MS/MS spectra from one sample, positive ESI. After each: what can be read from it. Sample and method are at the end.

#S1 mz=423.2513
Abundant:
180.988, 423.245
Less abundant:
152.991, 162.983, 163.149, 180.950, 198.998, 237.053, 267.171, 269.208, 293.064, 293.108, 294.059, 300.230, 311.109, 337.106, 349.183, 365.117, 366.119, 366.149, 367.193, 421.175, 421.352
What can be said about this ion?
Tentative composition C20H40O7P+. Some main peaks are unassigned, so the spectrum may be mixed. RT = 9.4 min

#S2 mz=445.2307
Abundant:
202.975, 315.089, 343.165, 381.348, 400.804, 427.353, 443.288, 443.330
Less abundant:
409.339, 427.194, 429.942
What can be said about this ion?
Tentative composition C20H39NaO7P+. Another ion of the same compound would help confirm this. RT = 9.5 min

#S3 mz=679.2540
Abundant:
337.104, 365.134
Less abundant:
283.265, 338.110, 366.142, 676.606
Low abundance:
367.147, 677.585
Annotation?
Ranked ion formulas (unconfirmed): C26H48O18P+, score 0.09. RT = 9.6 min

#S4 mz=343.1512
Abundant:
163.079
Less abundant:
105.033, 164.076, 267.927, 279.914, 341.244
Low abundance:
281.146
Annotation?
Composition C20H23O5+; not identified further. A better scan would help confirm this. Some main peaks are unassigned, so the spectrum may be mixed. RT = 9.8 min

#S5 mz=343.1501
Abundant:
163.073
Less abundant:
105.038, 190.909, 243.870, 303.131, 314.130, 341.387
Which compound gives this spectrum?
Composition C20H23O5+; not identified further. A better scan would help confirm this. Some main peaks are unassigned, so the spectrum may be mixed. RT = 9.8 min

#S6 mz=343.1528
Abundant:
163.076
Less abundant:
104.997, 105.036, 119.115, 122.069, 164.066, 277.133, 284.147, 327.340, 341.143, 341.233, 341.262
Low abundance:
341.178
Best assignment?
[M+H]+ of C20H22O5; best candidate, uncertain: Di(propylene glycol) dibenzoate, CC(COCC(C)OC(=O)c1ccccc1)OC(=O)c1ccccc1. RT = 9.8 min

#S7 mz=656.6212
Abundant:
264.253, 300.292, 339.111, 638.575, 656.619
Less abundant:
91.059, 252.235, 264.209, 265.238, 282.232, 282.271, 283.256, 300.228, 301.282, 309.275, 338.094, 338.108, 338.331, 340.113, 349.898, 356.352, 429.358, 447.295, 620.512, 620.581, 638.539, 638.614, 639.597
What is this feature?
Tentative composition C40H82NO5+. A better scan would help confirm this. RT = 9.8 min

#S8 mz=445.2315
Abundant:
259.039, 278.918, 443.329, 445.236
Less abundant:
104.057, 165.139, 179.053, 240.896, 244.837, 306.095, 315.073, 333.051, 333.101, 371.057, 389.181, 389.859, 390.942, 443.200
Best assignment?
Tentative composition C20H39NaO7P+. A better scan would help confirm this. Some main peaks are unassigned, so the spectrum may be mixed. RT = 9.9 min

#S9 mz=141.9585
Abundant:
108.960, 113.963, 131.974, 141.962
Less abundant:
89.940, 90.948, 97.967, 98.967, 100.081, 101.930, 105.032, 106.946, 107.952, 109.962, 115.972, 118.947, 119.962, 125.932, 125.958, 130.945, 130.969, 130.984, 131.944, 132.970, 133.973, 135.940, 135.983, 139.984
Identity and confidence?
Likely inorganic or metal-containing ion. A better scan would help confirm this. (p = 0.78). RT = 10.0 min

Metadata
Mass spectrometer: maXis
This injection: run type: blank; method: reverse phase C18, positive ESI, maXis II
Study: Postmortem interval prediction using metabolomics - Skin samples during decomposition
